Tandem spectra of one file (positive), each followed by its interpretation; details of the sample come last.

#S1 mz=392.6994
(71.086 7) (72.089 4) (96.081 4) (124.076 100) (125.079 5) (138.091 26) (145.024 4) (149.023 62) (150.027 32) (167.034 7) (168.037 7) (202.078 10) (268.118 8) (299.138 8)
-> Low-mass fragments fit 138.091 C8H12NO+, 124.076 C7H10NO+, 71.086 C5H11+. The spectrum may be mixed. Eluted at 14.4 min. Collision energy 25.

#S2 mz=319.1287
(124.076 4) (148.076 80)(C9H10NO+ loss of C7H9NO4) (166.086 100)(C9H12NO2+ loss of C7H7NO3) (167.090 4) (194.081 65)(C10H12NO3+ loss of C6H7NO2) (231.149 4)(C14H19N2O+ loss of C2O4) (256.097 13)(C15H14NO3+ loss of CH5NO2) (259.144 5) (273.160 40) (274.163 4) (291.170 6) (301.155 35) (302.102 13)(C16H16NO5+ loss of NH3) (302.158 4)
-> Ion formula probably C16H19N2O5+. The spectrum may be mixed. Eluted at 14.3 min. Collision energy 25.

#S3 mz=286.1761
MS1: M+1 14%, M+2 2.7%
(70.065 13)(C4H8N+) (72.081 18)(C4H10N+) (96.081 13)(C6H10N+ loss of C7H14N2O4) (98.096 14)(C6H12N+ loss of C7H12N2O4) (113.107 23)(C6H13N2+ loss of C7H11NO4) (141.102 100)(C7H13N2O+ loss of C6H11NO3) (150.939 11) (169.133 27)(C9H17N2O+ loss of C4H7NO3) (177.068 24) (195.149 74)(C11H19N2O+ loss of C2H5NO3) (202.078 27) (215.139 87)(C10H19N2O3+ loss of C3H5NO) (241.155 85)(C12H21N2O3+ loss of CH3NO) (286.176 24)(C13H24N3O4+ precursor)
-> Likely formula C13H23N3O4 ([M+H]+, ion C13H24N3O4+). Likely class: Carboxylic acids and derivatives. Eluted at 14.1 min. Collision energy 25.
Possible structures for C13H23N3O4 [M+H]+ (probability): Ala-Pro-Val, CC(N)C(=O)N1CCCC1C(=O)NC(C(=O)O)C(C)C (0.31); CC1NC(C)(C)N(CC(=O)NC(C(=O)O)C(C)C)C1=O (0.03); not listed (0.66)

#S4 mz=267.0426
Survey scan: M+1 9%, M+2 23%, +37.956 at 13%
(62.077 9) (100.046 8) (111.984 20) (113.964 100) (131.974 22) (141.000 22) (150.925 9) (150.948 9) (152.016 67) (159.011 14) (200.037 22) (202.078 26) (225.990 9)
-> Likely inorganic or metal-containing ion. Eluted at 13.6 min. Collision energy 25.

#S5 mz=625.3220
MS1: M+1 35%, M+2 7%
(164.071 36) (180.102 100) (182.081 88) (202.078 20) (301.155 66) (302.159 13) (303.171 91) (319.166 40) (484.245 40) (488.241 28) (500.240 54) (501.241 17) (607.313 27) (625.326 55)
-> Tentative formulas, best first: C36H44F3N2O4+, score 0.86; C33H45N4O8+, score 0.13. The first would be C36H43F3N2O4 as [M+H]+. Under C36H44F3N2O4+: assigned ions: 607.313 C36H42F3N2O3+, 500.240 C29H33F3NO3+, 484.245 C29H33F3NO2+, 182.081 C9H12NO3+, 180.102 C10H14NO2+, 164.071 C9H10NO2+. Neutral losses: H2O to 607.313. Eluted at 14.3 min. Collision energy 25.

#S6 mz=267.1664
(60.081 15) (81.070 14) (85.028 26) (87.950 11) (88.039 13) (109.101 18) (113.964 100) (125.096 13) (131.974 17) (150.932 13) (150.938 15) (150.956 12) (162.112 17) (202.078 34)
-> Low-mass fragments fit 162.112 C7H16NO3+, 125.096 C8H13O+, 109.101 C8H13+, 88.039 C3H6NO2+, 85.028 C4H5O2+, 81.070 C6H9+, 60.081 C3H10N+. Often a marker: 85.028 (the acylcarnitine marker); isomers are possible. The spectrum may be mixed. Eluted at 14.2 min. Collision energy 25.

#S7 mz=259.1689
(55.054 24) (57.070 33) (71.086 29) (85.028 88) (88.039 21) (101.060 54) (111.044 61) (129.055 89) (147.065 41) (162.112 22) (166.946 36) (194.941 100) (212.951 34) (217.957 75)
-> Likely multiply charged ion. Another ion of the same compound would help confirm this. The spectrum may be mixed. Eluted at 15.0 min. Collision energy 25.

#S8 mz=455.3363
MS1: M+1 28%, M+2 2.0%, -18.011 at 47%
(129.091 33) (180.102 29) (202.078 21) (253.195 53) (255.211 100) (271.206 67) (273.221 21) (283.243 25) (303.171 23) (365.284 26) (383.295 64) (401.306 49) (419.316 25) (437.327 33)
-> Likely formula C26H46O6 ([M+H]+, ion C26H47O6+). Much of the strong signal is not assigned to this ion. Eluted at 15.6 min. Collision energy 25.

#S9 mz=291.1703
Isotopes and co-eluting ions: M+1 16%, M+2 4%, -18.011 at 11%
(115.024 13) (155.848 13) (166.086 100)(C9H12NO2+ loss of C7H11NO) (202.078 42) (266.211 16)
-> Ion formula probably C16H23N2O3+. Eluted at 15.7 min. Collision energy 25.

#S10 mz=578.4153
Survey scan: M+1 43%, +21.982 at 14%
(84.081 36)(C5H10N+) (130.086 41)(C6H12NO2+) (147.113 100)(C6H15N2O2+) (150.931 35) (150.940 29) (187.106 24) (202.078 68) (204.134 63)(C8H18N3O3+) (270.697 25) (281.112 26) (288.258 28) (363.028 28) (363.939 25) (578.410 26)(C32H56N3O6+ precursor)
-> Ion formula probably C32H56N3O6+. Eluted at 15.3 min. Collision energy 25.
Possible structures for C32H55N3O6 [M+H]+ (probability): CC(CCC(=O)NCC(=O)NC(CCCCN)C(=O)O)C1CCC2C3CCC4CC(O)CCC4(C)C3CC(O)C12C (0.33); not listed (0.67)

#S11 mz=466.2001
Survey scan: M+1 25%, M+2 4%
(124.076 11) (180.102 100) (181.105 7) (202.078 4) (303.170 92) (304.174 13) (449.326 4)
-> Tentative formulas, best first: C22H32N3O6S+, score 0.72. The first would be C22H31N3O6S as [M+H]+. Under C22H32N3O6S+: main product ions: 303.170 C17H23N2O3+, 180.102 C10H14NO2+, 124.076 C7H10NO+. Eluted at 14.7 min. Collision energy 25.

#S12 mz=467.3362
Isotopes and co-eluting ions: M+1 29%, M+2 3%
(253.195 39)(C19H25+) (271.206 34) (337.253 55)(C24H33O+ loss of C3H14O5) (377.284 45)(C27H37O+ loss of H10O5) (379.300 45) (391.284 37)(C24H39O4+ loss of C3H8O2) (395.295 100)(C27H39O2+ loss of H8O4) (396.299 56) (397.310 77) (413.306 62)(C27H41O3+ loss of 3 H2O) (414.309 68) (431.316 43)(C27H43O4+ loss of 2 H2O) (432.319 39) (449.326 41)(C27H45O5+ loss of H2O)
-> Ion formula probably C27H47O6+. Likely class: Steroids and steroid derivatives. Eluted at 15.7 min. Collision energy 25.

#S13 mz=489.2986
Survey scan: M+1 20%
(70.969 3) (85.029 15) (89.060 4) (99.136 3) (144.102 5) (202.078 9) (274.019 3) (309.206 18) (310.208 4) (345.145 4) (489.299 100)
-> Tentative formulas, best first: C24H45N2O6S+, score 0.18. Low-mass fragments fit 144.102 C7H14NO2+, 89.060 C4H9O2+, 85.029 C4H5O2+. Often a marker: 89.060 (polyethylene glycol unit); isomers are possible. Eluted at 14.2 min. Collision energy 25.

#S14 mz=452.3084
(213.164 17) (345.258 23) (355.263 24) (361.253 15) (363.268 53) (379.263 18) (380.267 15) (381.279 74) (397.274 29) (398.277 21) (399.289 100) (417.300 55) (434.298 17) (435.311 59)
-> Ion formula C26H43O6+; adduct and structure open. The selected precursor is its M+1 isotope peak. Eluted at 15.2 min. Collision energy 25.

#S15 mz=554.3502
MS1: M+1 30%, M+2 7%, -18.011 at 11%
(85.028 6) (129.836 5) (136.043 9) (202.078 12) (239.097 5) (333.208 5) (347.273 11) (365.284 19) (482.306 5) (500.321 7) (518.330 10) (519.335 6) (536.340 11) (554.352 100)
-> Neutral losses: H2O to 536.340, 2 H2O to 518.330. Low-mass fragments fit 85.028 C4H5O2+. Eluted at 15.5 min. Collision energy 25.

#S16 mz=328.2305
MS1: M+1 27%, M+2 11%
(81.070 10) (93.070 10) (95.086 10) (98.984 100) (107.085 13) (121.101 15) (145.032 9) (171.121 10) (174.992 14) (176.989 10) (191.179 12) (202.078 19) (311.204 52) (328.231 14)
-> Neutral losses: NH3 to 311.204. Low-mass fragments fit 121.101 C9H13+, 107.085 C8H11+, 95.086 C7H11+, 93.070 C7H9+, 81.070 C6H9+. Eluted at 15.7 min. Collision energy 25.

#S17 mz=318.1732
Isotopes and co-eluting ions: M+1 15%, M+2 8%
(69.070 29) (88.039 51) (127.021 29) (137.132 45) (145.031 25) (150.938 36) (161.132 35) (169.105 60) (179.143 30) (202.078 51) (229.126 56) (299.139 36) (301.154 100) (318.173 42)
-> Low-mass fragments fit 161.132 C12H17+, 137.132 C10H17+, 88.039 C3H6NO2+, 69.070 C5H9+. Eluted at 15.4 min. Collision energy 25.

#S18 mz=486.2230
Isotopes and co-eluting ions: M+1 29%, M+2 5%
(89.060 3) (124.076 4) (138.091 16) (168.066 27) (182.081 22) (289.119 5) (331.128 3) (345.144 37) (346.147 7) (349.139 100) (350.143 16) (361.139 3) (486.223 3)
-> Tentative formulas, best first: C25H32N3O7+, score 0.41. Low-mass fragments fit 168.066 C8H10NO3+, 138.091 C8H12NO+. Eluted at 14.1 min. Collision energy 25.

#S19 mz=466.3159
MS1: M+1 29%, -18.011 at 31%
(77.095 12) (85.890 13) (150.917 15) (150.936 20) (202.078 40) (273.280 14) (303.170 15) (319.241 20)(C24H31+ loss of C2H13NO6) (325.731 14) (337.252 16)(C24H33O+ loss of C2H11NO5) (338.087 14) (395.297 15) (412.285 100)(C26H38NO3+ loss of 3 H2O) (430.296 45)(C26H40NO4+ loss of 2 H2O)
-> [M+H]+ of C26H43NO6; a weak lead is glycocholic acid, CC(CCC(=O)NCC(=O)O)C1CCC2C3C(O)CC4CC(O)CCC4(C)C3CC(O)C12C or something close to it. Likely class: Steroids and steroid derivatives. Eluted at 15.2 min. Collision energy 25.
Possible structures for C26H43NO6 [M+H]+ (probability): glycocholic acid, CC(CCC(=O)NCC(=O)O)C1CCC2C3C(O)CC4CC(O)CCC4(C)C3CC(O)C12C (0.13); CC(CCC(=O)NCC(=O)O)C1CCC2C3(O)CCC4CC(O)CCC4(C)C3CC(O)C12C (0.11); glycohyocholic acid, CC(CCC(=O)NCC(=O)O)C1CCC2C3C(O)C(O)C4CC(O)CCC4(C)C3CCC12C (0.06); CC(CCC(=O)NCC(=O)O)C1CCC2C3CC(O)C4(O)CC(O)CCC4(C)C3CCC12C (0.04); not listed (0.66)

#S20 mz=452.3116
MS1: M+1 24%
(89.060 3) (110.071 6)(C5H8N3+) (148.835 2) (156.077 10)(C6H10N3O2+) (178.095 2) (202.078 6) (263.322 2) (274.107 2) (310.129 3) (328.139 3) (347.083 2) (406.306 10)(C23H40N3O3+ loss of CH2O2) (407.311 3) (452.312 100)(C24H42N3O5+ precursor)
-> Likely formula C24H41N3O5 ([M+H]+, ion C24H42N3O5+). Eluted at 13.6 min. Collision energy 25.
Possible structures for C24H41N3O5 [M+H]+ (probability): O=C(O)CCCCCCCCCCCCCCCCC(=O)NC(Cc1cnc[nH]1)C(=O)O (in silico) (0.15); not listed (0.85)

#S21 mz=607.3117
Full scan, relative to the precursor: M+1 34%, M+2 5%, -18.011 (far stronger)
(180.102 10)(C10H14NO2+) (202.078 3) (301.155 36)(C17H21N2O3+) (302.158 6) (303.170 9)(C17H23N2O3+) (358.152 12)(C19H22N2O5+•) (359.159 4) (464.219 3) (482.229 100)(C26H32N3O6+ loss of C7H11NO) (483.232 25) (607.312 28)(C33H43N4O7+ precursor)
-> Ion formula probably C33H43N4O7+. Another ion of the same compound would help confirm this. Eluted at 14.9 min. Collision energy 25.

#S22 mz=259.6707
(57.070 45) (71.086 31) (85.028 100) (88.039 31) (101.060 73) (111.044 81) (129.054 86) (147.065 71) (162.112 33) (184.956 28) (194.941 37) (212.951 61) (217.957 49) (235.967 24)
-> Low-mass fragments fit 57.070 C4H9+. The spectrum may be mixed. Eluted at 15.0 min. Collision energy 25.

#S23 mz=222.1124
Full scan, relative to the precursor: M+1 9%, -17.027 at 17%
(77.082 4) (120.081 100)(C8H10N+ phenylalanine immonium) (138.055 5)(C7H8NO2+ loss of C5H8O) (149.023 3) (153.806 3) (166.086 31)(C9H12NO2+ (*NC(Cc1ccccc1)C(=O)O)) (176.107 6)(C11H14NO+ loss of CH2O2) (177.127 8) (198.978 4) (202.078 10)
-> Likely 3-phenyl-2-(propanoylamino)propanoic acid, CCC(=O)NC(Cc1ccccc1)C(=O)O (C12H15NO3, [M+H]+). Likely class: Carboxylic acids and derivatives. Eluted at 14.3 min. Collision energy 25.
Possible structures for C12H15NO3 [M+H]+ (probability): 3-phenyl-2-(propanoylamino)propanoic acid, CCC(=O)NC(Cc1ccccc1)C(=O)O (0.72); not listed (0.28)

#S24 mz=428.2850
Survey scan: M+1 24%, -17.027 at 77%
(71.086 50)(C5H11+) (85.101 53)(C6H13+) (89.060 66)(C4H9O2+) (101.060 38)(C5H9O2+) (111.044 70)(C6H7O2+) (129.055 100)(C6H9O3+) (129.091 37)(C7H13O2+) (133.086 63)(C6H13O3+) (147.065 59)(C6H11O4+) (177.112 27)(C8H17O4+) (202.078 26) (269.211 59)(C16H29O3+ loss of C3H13NO6) (411.259 63)(C19H39O9+ loss of NH3) (428.285 29)(C19H42NO9+ precursor)
-> Ion formula probably C19H42NO9+. This spectrum alone may not be enough to confirm it. Eluted at 14.0 min. Collision energy 25.

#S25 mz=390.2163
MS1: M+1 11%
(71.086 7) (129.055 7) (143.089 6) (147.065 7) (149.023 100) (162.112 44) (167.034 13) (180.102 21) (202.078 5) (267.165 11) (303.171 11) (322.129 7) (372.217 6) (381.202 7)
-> Low-mass fragments fit 162.112 C7H16NO3+, 147.065 C6H11O4+, 129.055 C6H9O3+, 71.086 C5H11+. Eluted at 14.1 min. Collision energy 25.

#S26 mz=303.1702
(95.085 10)(C7H11+) (109.101 13)(C8H13+ loss of C9H10N2O3) (124.076 15)(C7H10NO+ loss of C10H13NO2) (165.164 23) (180.102 100)(C10H14NO2+ loss of C7H9NO) (181.106 8) (189.164 18)(C14H21+ loss of C3H2N2O3) (194.941 17) (202.078 11) (207.174 17)(C14H23O+ loss of C3N2O2) (212.951 21) (217.957 11) (285.188 7) (303.170 10)(C17H23N2O3+ precursor)
-> Ion formula probably C17H23N2O3+. This spectrum alone may not be enough to confirm it. The spectrum may be mixed. Eluted at 15.4 min. Collision energy 25.
Possible structures for C17H22N2O3 [M+H]+ (probability): CCC1=C(C)C(=O)NC1=Cc1[nH]c(C)c(CCC(=O)O)c1C (0.11); C=CC1=C(C)C(Cc2[nH]cc(CCC(=O)OC)c2C)NC1=O (0.04); not listed (0.85)

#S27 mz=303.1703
(124.076 11)(C7H10NO+ loss of C10H13NO2) (138.091 6)(C8H12NO+ loss of C9H11NO2) (180.102 59)(C10H14NO2+ loss of C7H9NO) (194.941 6) (202.078 7) (212.951 7) (229.133 15)(C14H17N2O+ loss of C3H6O2) (230.118 8)(C14H16NO2+ loss of C3H7NO) (257.129 100)(C15H17N2O2+ loss of C2H6O) (258.112 73)(C15H16NO3+ loss of C2H7N) (258.131 16) (285.124 14) (286.107 13) (303.171 7)(C17H23N2O3+ precursor)
-> Likely formula C17H22N2O3 ([M+H]+, ion C17H23N2O3+). The spectrum may be mixed. Eluted at 13.8 min. Collision energy 25.

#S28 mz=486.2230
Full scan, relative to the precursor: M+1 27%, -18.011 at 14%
(138.091 12)(C8H12NO+) (164.106 12)(C10H14NO+) (168.065 21)(C8H10NO3+) (180.102 15)(C10H14NO2+) (182.081 17)(C9H12NO3+) (192.102 46)(C11H14NO2+) (202.078 12) (295.129 19)(C14H19N2O5+ loss of C11H13NO2) (303.170 20)(C17H23N2O3+ loss of C8H9NO4) (345.145 34)(C18H21N2O5+ loss of C7H11NO2) (349.140 64)(C17H21N2O6+ loss of C8H11NO) (350.143 8) (468.214 9)(C25H30N3O6+ loss of H2O) (486.224 100)(C25H32N3O7+ precursor)
-> Likely formula C25H31N3O7 ([M+H]+, ion C25H32N3O7+). Eluted at 14.9 min. Collision energy 25.

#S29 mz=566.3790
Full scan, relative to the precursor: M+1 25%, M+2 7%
(202.078 25) (319.243 19) (337.253 45) (469.343 22)(C29H45N2O3+ loss of CH7NO4) (495.323 95)(C30H43N2O4+ loss of H9NO3) (496.326 29) (512.285 20) (513.331 17)(C30H45N2O5+ loss of 2 H2O + NH3) (530.293 22) (530.360 19)(C30H48N3O5+ loss of 2 H2O) (548.305 56) (548.371 27)(C30H50N3O6+ loss of H2O) (549.310 18) (566.381 100)(C30H52N3O7+ precursor)
-> [M+H]+ of C30H51N3O7; probably Citrulline-CA, CC(CCC(=O)NC(CCCNC(N)=O)C(=O)O)C1CCC2C3C(O)CC4CC(O)CCC4(C)C3CC(O)C12C or a near isomer. Likely class: Steroids and steroid derivatives. Eluted at 15.6 min. Collision energy 25.
Possible structures for C30H51N3O7 [M+H]+ (probability): Citrulline-CA, CC(CCC(=O)NC(CCCNC(N)=O)C(=O)O)C1CCC2C3C(O)CC4CC(O)CCC4(C)C3CC(O)C12C (0.31); not listed (0.69)

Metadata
Species: Homo sapiens
Mass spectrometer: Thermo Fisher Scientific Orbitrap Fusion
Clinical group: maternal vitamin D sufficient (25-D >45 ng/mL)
Extract: methanol
Material: infant stool
Sample metadata: chromatography: Reversed phase; Phenomenex Luna C18 (100 mm x 1 mm, 3-micron, 100 angstrom Pore); vitamin d status: High; sample source: Infant Stool MS Ionization
Dataset: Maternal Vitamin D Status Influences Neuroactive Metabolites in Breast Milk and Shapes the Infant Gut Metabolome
